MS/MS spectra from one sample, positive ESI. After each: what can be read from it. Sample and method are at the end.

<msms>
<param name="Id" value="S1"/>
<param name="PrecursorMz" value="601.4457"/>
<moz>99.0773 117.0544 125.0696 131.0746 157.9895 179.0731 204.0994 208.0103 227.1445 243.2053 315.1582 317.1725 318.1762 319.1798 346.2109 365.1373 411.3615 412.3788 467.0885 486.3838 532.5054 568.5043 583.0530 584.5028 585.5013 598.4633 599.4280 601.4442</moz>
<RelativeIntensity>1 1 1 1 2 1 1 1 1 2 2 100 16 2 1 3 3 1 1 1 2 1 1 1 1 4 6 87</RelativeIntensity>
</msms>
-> Tentative composition C37H61O6+. A better scan would help confirm this. Retention 9.1 min.
Peak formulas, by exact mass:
317.1725 = C19H25O4+
601.4442 = precursor

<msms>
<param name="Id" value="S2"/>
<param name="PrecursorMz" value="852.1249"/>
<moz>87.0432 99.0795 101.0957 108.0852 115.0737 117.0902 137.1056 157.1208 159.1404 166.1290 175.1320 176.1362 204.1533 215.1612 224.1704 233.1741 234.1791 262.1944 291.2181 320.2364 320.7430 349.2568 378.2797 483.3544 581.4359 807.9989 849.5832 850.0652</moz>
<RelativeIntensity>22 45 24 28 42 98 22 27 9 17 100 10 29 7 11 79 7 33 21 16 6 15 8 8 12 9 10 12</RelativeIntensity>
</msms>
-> Low-mass fragments fit 101.0957 C6H13O+, 87.0432 C4H7O2+. Retention 9.1 min.

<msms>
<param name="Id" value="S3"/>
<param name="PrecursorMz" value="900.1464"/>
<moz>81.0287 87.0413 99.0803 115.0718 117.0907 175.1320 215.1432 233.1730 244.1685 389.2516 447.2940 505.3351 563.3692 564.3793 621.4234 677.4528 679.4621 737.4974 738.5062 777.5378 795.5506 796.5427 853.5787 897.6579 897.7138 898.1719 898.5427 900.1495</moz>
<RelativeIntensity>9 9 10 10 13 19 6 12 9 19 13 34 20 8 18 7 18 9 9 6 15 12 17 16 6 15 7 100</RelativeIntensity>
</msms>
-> Low-mass fragments fit 117.0907 C6H13O2+, 99.0803 C6H11O+. Retention 9.3 min.

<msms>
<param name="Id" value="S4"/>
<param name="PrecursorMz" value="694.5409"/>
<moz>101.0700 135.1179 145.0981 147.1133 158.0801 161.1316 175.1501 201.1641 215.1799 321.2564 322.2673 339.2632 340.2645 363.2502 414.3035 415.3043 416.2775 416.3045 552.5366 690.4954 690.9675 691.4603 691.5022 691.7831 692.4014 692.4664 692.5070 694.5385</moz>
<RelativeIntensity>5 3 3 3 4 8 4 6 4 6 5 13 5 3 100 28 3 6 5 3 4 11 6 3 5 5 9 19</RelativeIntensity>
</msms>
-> Tentative composition C44H72NO5+. A better scan would help confirm this. Retention 9.2 min.

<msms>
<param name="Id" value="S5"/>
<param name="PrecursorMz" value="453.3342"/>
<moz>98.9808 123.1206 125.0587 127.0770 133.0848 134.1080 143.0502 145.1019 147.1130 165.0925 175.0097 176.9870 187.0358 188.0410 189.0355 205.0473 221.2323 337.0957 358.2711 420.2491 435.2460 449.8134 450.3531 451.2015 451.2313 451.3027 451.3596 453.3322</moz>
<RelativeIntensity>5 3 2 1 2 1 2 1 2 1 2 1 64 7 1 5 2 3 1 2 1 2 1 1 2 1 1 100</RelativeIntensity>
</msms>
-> Tentative composition C30H45O3+. A better scan would help confirm this. Retention 9.2 min.

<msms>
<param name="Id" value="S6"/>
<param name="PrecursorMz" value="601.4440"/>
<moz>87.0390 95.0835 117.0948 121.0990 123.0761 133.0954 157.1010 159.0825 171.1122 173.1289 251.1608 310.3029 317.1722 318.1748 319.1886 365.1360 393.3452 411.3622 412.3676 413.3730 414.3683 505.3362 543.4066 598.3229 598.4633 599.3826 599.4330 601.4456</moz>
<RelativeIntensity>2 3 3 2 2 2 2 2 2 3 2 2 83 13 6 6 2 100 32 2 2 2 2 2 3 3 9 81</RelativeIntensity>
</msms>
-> Tentative composition C37H61O6+. A better scan would help confirm this. Retention 9.2 min.
Peak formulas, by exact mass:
317.1722 = C19H25O4+
319.1886 = C19H27O4+
411.3622 = C29H47O+
601.4456 = precursor

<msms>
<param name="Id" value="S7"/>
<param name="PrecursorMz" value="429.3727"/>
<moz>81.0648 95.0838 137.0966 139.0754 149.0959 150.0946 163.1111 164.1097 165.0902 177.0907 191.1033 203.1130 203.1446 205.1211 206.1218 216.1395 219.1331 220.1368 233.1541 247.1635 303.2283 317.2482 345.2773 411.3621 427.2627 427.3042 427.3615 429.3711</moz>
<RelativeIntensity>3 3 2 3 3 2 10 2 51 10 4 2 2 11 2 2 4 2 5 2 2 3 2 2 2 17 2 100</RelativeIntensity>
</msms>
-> Composition C29H49O2+; not identified further. A better scan would help confirm this. Retention 9.1 min.
Peak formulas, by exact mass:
139.0754 = C8H11O2+
149.0959 = C10H13O+
163.1111 = C11H15O+
165.0902 = C10H13O2+
177.0907 = C11H13O2+
205.1211 = C13H17O2+
411.3621 = C29H47O+ (H2O lost)
429.3711 = precursor

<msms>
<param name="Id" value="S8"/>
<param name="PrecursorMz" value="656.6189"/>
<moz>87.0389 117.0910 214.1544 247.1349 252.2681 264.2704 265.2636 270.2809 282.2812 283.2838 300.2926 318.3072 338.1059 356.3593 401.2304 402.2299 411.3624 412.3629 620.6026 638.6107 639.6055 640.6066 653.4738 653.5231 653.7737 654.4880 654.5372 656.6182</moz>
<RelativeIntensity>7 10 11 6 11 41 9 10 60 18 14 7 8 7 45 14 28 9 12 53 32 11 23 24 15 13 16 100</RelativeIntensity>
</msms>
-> Composition C40H82NO5+; not identified further. A better scan would help confirm this. Retention 9.1 min.

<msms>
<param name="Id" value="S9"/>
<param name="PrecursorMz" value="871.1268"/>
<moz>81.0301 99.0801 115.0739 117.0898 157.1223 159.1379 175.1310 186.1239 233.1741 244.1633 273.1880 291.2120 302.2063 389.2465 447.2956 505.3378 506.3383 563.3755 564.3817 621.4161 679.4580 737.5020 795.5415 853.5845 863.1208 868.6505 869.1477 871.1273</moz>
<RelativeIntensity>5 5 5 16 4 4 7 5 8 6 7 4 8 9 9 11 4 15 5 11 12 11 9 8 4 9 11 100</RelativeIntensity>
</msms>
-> Low-mass fragments fit 159.1379 C9H19O2+, 157.1223 C9H17O2+, 99.0801 C6H11O+. Retention 9.1 min.

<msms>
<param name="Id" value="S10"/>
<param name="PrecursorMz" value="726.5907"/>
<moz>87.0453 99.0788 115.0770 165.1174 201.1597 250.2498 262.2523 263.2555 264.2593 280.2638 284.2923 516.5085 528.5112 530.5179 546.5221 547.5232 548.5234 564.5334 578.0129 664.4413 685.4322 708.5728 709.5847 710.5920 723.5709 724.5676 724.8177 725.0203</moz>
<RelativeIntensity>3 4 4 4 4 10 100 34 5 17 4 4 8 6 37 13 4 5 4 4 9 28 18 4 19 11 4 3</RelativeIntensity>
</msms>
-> Tentatively the lipid HexCer 36:2;O2 (C42H79NO8, [M+H]+). Retention 9.3 min.
Peak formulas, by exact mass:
262.2523 = C18H32N+
528.5112 = C36H66NO+
546.5221 = C36H68NO2+
564.5334 = C36H70NO3+
708.5728 = C42H78NO7+ (H2O lost)
709.5847 = C42H79NO7+•

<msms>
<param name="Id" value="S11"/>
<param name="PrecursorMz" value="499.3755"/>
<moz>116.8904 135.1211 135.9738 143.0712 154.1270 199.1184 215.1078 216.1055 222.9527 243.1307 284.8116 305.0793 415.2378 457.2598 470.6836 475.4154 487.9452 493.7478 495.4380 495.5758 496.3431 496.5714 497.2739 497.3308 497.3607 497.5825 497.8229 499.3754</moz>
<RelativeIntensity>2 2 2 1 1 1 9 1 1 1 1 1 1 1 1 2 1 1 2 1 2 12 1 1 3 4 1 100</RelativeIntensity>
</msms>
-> Tentative composition C30H52NaO4+. A better scan would help confirm this. Retention 9.1 min.

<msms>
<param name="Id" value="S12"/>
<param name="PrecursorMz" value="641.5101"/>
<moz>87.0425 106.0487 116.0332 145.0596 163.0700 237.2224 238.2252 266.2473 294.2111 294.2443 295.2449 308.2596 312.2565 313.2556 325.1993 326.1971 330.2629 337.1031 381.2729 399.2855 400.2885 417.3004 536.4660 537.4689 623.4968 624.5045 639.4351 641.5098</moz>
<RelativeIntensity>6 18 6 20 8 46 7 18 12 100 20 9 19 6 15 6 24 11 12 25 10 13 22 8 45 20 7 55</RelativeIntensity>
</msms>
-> Composition C36H69N2O7+; not identified further. Retention 9.2 min.

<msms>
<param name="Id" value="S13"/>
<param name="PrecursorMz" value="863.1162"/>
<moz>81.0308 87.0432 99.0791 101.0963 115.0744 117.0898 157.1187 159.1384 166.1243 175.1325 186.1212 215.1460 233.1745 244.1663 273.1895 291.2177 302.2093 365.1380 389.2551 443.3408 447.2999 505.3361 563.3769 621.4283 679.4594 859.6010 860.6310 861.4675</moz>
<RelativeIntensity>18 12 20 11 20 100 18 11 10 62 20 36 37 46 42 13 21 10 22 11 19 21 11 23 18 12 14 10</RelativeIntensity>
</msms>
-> Low-mass fragments fit 101.0963 C6H13O+, 87.0432 C4H7O2+. Retention 9.1 min.

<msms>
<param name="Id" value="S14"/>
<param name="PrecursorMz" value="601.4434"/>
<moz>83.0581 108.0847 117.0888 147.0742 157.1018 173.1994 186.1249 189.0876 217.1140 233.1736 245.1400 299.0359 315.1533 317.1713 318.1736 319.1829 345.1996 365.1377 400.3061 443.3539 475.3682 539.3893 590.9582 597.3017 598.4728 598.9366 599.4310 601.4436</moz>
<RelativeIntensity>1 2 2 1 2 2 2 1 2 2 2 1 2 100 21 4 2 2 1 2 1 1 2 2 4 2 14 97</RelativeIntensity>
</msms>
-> Tentative composition C37H61O6+. A better scan would help confirm this. Much of the strong signal is not assigned to this ion. Retention 9.1 min.

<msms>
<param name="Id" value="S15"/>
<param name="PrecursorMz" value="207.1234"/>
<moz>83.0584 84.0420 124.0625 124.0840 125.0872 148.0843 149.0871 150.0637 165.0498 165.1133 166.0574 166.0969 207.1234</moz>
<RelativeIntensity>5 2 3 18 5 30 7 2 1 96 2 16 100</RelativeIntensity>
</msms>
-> Likely formula C10H14N4O ([M+H]+, ion C10H15N4O+). A better scan would help confirm this. Retention 9.3 min.
Peak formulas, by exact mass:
165.1133 = C8H13N4+ (C2H2O lost)
166.0969 = C8H12N3O+ (C2H3N lost)
207.1234 = precursor

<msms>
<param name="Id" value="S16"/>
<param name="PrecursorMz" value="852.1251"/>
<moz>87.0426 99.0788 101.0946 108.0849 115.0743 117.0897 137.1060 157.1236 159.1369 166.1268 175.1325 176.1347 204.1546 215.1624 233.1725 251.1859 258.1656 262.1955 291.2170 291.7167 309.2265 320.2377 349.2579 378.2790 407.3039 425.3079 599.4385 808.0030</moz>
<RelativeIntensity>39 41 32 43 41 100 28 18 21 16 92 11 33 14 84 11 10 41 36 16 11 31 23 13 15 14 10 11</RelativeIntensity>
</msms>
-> Low-mass fragments fit 137.1060 C8H13N2+. Retention 9.2 min.

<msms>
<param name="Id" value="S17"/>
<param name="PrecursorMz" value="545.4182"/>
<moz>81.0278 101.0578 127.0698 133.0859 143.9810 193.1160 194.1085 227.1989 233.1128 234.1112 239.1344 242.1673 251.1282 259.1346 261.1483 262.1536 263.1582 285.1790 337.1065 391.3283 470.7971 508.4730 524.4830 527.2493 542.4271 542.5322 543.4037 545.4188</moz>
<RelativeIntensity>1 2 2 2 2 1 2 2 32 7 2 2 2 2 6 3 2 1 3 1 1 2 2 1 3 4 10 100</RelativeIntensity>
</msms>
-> Tentative composition C34H57O5+. Retention 9.2 min.

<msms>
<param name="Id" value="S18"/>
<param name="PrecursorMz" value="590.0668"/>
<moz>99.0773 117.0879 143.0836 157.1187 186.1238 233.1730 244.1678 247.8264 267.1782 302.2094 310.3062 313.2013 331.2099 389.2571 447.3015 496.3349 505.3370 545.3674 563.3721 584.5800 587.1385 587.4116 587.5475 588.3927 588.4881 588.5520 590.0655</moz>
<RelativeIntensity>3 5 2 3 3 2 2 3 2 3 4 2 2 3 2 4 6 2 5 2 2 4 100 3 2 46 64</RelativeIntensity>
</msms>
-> Reads as inorganic or metal-containing ion. A better scan would help confirm this. Retention 9.1 min.

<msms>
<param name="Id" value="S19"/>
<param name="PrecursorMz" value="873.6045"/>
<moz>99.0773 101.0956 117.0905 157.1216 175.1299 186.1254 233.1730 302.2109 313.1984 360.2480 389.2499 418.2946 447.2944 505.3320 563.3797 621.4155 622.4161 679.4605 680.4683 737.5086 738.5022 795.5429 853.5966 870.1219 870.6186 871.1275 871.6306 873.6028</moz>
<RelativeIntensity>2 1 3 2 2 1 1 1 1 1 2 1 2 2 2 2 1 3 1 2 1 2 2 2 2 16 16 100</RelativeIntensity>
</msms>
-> Precursor loses HF to 853.5966. Low-mass fragments fit 157.1216 C9H17O2+, 117.0905 C6H13O2+, 101.0956 C6H13O+. Retention 9.1 min.

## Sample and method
Source: Homo sapiens
Instrument: maXis
Sample metadata: material: feces
Title: Danone fermentation study
Accession: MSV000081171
